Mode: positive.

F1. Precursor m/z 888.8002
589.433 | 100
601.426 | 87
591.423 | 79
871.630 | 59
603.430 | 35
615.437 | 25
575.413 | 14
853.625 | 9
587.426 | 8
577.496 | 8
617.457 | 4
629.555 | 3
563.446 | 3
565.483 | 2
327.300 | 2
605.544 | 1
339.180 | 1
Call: Tentative composition C56H106NO6+. Much of the strong signal is not assigned to this ion. Retention time: 27.9 min.

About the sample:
Organism: Homo sapiens
MS platform: LTQ Velos ETD
Study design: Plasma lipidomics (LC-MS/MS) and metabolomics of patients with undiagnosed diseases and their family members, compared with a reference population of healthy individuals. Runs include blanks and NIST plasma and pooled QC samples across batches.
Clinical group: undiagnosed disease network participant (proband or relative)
Method: LC-MS/MS lipidomics, positive mode
Material: blood plasma
Project: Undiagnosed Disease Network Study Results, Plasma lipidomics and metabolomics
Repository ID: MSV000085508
